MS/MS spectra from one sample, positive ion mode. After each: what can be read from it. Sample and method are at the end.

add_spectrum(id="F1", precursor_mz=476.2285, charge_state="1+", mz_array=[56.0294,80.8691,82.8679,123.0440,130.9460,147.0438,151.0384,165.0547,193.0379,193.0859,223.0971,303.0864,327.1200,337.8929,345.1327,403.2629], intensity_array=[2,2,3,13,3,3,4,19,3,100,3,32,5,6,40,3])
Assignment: Best ion formula, uncertain: C25H34NO8+. A better scan would help confirm this. Elutes at 280 s.
Peak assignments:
m/z 123.0440 C7H7O2+
m/z 151.0384 C8H7O3+
m/z 165.0547 C9H9O3+
m/z 193.0859 C11H13O3+
m/z 303.0864 C16H15O6+

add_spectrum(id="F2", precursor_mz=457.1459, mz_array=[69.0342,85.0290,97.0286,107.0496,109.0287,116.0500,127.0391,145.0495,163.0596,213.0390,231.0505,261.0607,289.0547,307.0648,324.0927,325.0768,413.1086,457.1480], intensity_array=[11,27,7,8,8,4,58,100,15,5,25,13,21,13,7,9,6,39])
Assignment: Low-mass fragments fit 127.0391 C6H7O3+, 109.0287 C6H5O2+, 107.0496 C7H7O+, 97.0286 C5H5O2+, 85.0290 C4H5O2+. No confident formula. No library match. Elutes at 285 s.

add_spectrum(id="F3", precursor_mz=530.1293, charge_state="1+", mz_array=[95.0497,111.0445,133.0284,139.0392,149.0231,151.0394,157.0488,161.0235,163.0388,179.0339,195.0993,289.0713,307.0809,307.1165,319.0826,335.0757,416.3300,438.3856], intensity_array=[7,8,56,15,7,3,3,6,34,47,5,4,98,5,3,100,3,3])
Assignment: Low-mass fragments fit 139.0392 C7H7O3+, 111.0445 C6H7O2+, 95.0497 C6H7O+. No confident formula. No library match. Elutes at 297 s.

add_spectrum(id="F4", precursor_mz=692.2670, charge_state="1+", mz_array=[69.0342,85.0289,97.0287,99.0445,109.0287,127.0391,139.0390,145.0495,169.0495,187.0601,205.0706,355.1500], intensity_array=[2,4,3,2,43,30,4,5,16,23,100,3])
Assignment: Low-mass fragments fit 145.0495 C6H9O4+, 127.0391 C6H7O3+, 109.0287 C6H5O2+. Ranked ion formulas (unconfirmed): C32H42N3O14+ (96% of fragment height). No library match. Elutes at 308 s.

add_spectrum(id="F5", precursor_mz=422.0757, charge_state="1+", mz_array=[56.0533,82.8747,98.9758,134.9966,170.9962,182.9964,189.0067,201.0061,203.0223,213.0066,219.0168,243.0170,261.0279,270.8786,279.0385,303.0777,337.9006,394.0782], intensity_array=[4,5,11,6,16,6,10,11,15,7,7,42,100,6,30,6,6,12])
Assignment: Ranked ion formulas (unconfirmed): C15H20NO11S+ (71% of fragment height). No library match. Elutes at 311 s.

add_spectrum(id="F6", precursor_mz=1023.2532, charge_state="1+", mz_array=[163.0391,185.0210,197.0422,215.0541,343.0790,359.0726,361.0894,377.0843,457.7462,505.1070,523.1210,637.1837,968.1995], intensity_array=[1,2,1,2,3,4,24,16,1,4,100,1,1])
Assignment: Composition C50H48NaO22+; not identified further. Much of the strong signal is not assigned to this ion. Elutes at 313 s.

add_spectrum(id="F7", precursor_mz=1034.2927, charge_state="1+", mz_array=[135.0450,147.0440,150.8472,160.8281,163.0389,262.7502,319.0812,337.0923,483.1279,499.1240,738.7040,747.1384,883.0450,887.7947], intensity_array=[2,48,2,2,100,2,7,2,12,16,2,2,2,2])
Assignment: Best ion formula, uncertain: C50H52NO23+. Another ion of the same compound would help confirm this. Elutes at 316 s.
Peak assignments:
m/z 147.0440 C9H7O2+
m/z 163.0389 C9H7O3+
m/z 319.0812 C16H15O7+
m/z 499.1240 C25H23O11+

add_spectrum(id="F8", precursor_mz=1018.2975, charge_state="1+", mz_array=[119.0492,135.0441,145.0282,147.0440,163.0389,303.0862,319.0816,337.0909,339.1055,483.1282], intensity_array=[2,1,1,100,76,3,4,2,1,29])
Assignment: Tentatively O=C(C=Cc1ccc(O)cc1)OC1CC(O)(C(=O)O)CC(OC(=O)C=Cc2ccc(O)c(O)c2)C1O or a related isomer (C25H24O11, [2M+NH4]+). Another ion of the same compound would help confirm this. Elutes at 317 s.
Peak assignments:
m/z 147.0440 C9H7O2+
m/z 163.0389 C9H7O3+
m/z 483.1282 C25H23O10+

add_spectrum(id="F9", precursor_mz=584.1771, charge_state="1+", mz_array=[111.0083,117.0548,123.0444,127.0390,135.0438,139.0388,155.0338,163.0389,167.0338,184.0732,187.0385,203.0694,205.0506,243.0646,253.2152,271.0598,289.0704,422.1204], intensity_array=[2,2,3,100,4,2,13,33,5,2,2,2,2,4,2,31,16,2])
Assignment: Best ion formula, uncertain: C29H30NO12+. Another ion of the same compound would help confirm this. Elutes at 320 s.
Peak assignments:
m/z 127.0390 C6H7O3+
m/z 135.0438 C8H7O2+
m/z 155.0338 C7H7O4+
m/z 163.0389 C9H7O3+
m/z 167.0338 C8H7O4+
m/z 271.0598 C15H11O5+
m/z 289.0704 C15H13O6+

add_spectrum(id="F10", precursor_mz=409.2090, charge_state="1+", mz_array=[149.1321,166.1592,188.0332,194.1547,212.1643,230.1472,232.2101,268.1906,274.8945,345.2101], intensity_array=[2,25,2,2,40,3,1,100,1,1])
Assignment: Losses from the precursor: C2H8NO4P to 268.1906. Low-mass fragments fit 166.1592 C11H20N+. No confident formula. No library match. Elutes at 322 s.

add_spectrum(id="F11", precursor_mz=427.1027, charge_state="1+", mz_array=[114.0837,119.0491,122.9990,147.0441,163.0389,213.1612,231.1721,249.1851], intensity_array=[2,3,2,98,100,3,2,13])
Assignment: Best ion formula, uncertain: C22H19O9+. Elutes at 333 s.
Peak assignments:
m/z 147.0441 C9H7O2+
m/z 163.0389 C9H7O3+

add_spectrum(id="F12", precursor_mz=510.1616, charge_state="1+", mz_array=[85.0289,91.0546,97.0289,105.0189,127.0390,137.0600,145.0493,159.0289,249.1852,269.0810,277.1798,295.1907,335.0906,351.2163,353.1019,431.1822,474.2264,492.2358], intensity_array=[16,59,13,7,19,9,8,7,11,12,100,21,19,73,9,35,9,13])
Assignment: Ion C23H28NO12+, likely [M+NH4]+ of C23H24O12; structure open. A better scan would help confirm this. Elutes at 333 s.
Peak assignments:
m/z 85.0289 C4H5O2+
m/z 91.0546 C7H7+
m/z 97.0289 C5H5O2+
m/z 105.0189 C3H5O4+
m/z 127.0390 C6H7O3+
m/z 137.0600 C8H9O2+
m/z 145.0493 C6H9O4+
m/z 159.0289 C6H7O5+
m/z 269.0810 C16H13O4+
m/z 277.1798 C17H25O3+
m/z 353.1019 C20H17O6+

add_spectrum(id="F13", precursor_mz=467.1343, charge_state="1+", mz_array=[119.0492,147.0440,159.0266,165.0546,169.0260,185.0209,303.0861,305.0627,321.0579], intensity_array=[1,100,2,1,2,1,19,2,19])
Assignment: Best ion formula, uncertain: C25H23O9+. Elutes at 333 s.
Peak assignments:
m/z 147.0440 C9H7O2+
m/z 303.0861 C16H15O6+

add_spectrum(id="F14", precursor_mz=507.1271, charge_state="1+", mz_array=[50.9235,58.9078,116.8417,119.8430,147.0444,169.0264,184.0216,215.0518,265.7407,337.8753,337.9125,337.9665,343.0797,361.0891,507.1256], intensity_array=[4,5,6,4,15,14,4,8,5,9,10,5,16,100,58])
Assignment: Best ion formula, uncertain: C25H24NaO10+. Elutes at 337 s.
Peak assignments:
m/z 147.0444 C9H7O2+
m/z 169.0264 C9H6NaO2+
m/z 343.0797 C16H16NaO7+
m/z 361.0891 C16H18NaO8+
m/z 507.1256 C25H24NaO10+ precursor

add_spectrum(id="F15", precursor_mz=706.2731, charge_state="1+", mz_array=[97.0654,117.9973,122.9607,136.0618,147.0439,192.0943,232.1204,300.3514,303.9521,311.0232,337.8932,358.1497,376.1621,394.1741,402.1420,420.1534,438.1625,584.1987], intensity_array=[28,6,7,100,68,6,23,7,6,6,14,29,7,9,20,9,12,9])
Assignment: Best ion formula, uncertain: C35H40N5O11+. Another ion of the same compound would help confirm this. Elutes at 338 s.
Peak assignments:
m/z 97.0654 C6H9O+
m/z 136.0618 C5H6N5+
m/z 147.0439 C9H7O2+
m/z 232.1204 C11H14N5O+
m/z 358.1497 C16H24NO8+
m/z 402.1420 C18H20N5O6+
m/z 438.1625 C18H24N5O8+
m/z 584.1987 C27H30N5O10+

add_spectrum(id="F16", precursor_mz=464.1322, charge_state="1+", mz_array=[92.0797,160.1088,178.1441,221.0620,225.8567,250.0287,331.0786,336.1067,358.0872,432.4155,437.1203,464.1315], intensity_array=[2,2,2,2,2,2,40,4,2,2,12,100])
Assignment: Best ion formula, uncertain: C23H23NNaO8+. Another ion of the same compound would help confirm this. Elutes at 361 s.
Peak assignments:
m/z 331.0786 C15H16NaO7+
m/z 437.1203 C22H22NaO8+ (loss of HCN)
m/z 464.1315 C23H23NNaO8+ precursor

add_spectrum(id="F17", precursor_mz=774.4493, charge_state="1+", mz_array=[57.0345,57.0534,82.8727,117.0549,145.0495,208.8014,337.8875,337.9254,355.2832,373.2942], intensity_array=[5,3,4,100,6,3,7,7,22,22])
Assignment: Low-mass fragments fit 145.0495 C6H9O4+, 117.0549 C5H9O3+. No confident formula. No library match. Elutes at 362 s.

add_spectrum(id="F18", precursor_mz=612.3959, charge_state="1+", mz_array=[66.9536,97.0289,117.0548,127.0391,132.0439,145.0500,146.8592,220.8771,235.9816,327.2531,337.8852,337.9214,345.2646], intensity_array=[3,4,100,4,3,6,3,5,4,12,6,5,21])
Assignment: Best ion formula, uncertain: C29H58NO12+. Another ion of the same compound would help confirm this. Elutes at 382 s.
Peak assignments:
m/z 117.0548 C5H9O3+
m/z 145.0500 C6H9O4+
m/z 327.2531 C19H35O4+
m/z 345.2646 C19H37O5+

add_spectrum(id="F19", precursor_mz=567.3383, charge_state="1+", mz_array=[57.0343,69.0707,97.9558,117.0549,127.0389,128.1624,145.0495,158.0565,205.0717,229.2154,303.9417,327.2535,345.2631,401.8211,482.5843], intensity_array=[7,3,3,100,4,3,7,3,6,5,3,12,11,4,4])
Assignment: Best ion formula, uncertain: C27H51O12+. Another ion of the same compound would help confirm this. Elutes at 383 s.
Peak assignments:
m/z 57.0343 C3H5O+
m/z 117.0549 C5H9O3+
m/z 127.0389 C6H7O3+
m/z 145.0495 C6H9O4+
m/z 205.0717 C8H13O6+
m/z 327.2535 C19H35O4+

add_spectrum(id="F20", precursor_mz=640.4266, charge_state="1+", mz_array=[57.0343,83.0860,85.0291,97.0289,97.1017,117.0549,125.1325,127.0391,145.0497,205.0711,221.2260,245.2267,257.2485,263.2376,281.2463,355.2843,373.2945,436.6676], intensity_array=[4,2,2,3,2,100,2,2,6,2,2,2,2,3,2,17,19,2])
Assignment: Low-mass fragments fit 145.0497 C6H9O4+, 117.0549 C5H9O3+. No confident formula. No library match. Elutes at 426 s.

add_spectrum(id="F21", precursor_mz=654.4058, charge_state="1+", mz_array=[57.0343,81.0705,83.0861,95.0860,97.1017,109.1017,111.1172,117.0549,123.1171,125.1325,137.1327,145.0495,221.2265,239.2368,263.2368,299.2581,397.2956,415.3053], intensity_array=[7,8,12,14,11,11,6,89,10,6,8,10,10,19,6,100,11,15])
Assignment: Best ion formula, uncertain: C31H60NO13+. Elutes at 463 s.
Peak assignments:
m/z 57.0343 C3H5O+
m/z 81.0705 C6H9+
m/z 83.0861 C6H11+
m/z 95.0860 C7H11+
m/z 97.1017 C7H13+
m/z 109.1017 C8H13+
m/z 111.1172 C8H15+
m/z 117.0549 C5H9O3+
m/z 123.1171 C9H15+
m/z 125.1325 C9H17+
m/z 137.1327 C10H17+
m/z 145.0495 C6H9O4+
m/z 221.2265 C16H29+
m/z 239.2368 C16H31O+
m/z 263.2368 C18H31O+
m/z 299.2581 C18H35O3+
m/z 397.2956 C23H41O5+
m/z 415.3053 C23H43O6+
Structure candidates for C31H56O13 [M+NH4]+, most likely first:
COC(=O)CCCCCCCC=CCCCCCCC(C)OC1OC(CO)C(O)C(O)C1OC1OC(CO)C(O)C(O)C1O, p=0.14
CC(CCCCCCC=CCCCCCCCCC(=O)O)OC1OC(CO)C(O)C(O)C1OC1OC(CO)C(O)C(O)C1O, p=0.04
none of these, p=0.82

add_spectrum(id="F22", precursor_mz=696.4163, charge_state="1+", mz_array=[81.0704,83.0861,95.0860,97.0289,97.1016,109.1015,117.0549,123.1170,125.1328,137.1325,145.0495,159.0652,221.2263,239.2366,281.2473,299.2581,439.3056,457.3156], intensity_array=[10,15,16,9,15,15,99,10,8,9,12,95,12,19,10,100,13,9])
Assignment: Best ion formula, uncertain: C33H62NO14+. Elutes at 475 s.
Peak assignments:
m/z 81.0704 C6H9+
m/z 83.0861 C6H11+
m/z 95.0860 C7H11+
m/z 97.0289 C5H5O2+
m/z 97.1016 C7H13+
m/z 109.1015 C8H13+
m/z 117.0549 C5H9O3+
m/z 123.1170 C9H15+
m/z 125.1328 C9H17+
m/z 137.1325 C10H17+
m/z 145.0495 C6H9O4+
m/z 159.0652 C7H11O4+
m/z 221.2263 C16H29+
m/z 239.2366 C16H31O+
m/z 281.2473 C18H33O2+
m/z 299.2581 C18H35O3+
m/z 439.3056 C25H43O6+
m/z 457.3156 C25H45O7+

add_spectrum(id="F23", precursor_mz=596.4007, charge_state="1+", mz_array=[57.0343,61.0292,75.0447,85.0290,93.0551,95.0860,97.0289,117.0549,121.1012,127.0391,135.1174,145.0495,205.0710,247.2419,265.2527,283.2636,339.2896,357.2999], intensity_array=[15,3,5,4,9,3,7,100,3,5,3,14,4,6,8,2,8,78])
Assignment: Ranked ion formulas (unconfirmed): C29H58NO11+ (84% of fragment height). Assuming C29H58NO11+: fragment formulas: 357.2999 C21H41O4+, 339.2896 C21H39O3+, 265.2527 C18H33O+, 247.2419 C18H31+, 145.0495 C6H9O4+, 127.0391 C6H7O3+, 117.0549 C5H9O3+, 97.0289 C5H5O2+, 93.0551 C3H9O3+, 75.0447 C3H7O2+, 57.0343 C3H5O+. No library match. Elutes at 503 s.

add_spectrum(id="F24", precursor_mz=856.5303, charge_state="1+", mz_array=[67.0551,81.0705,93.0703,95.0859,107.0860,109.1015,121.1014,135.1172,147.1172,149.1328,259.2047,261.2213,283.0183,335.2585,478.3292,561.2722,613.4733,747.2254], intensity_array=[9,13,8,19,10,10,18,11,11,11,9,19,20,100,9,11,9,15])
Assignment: Low-mass fragments fit 149.1328 C11H17+, 147.1172 C11H15+, 135.1172 C10H15+, 121.1014 C9H13+, 109.1015 C8H13+, 107.0860 C8H11+, 95.0859 C7H11+, 93.0703 C7H9+, 81.0705 C6H9+. No confident formula. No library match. Elutes at 510 s.

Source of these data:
Sample origin: Prunus africana
Mass spectrometer: Orbitrap Fusion
Material: leaf
Setting: botanical garden, adult live plants
Dataset: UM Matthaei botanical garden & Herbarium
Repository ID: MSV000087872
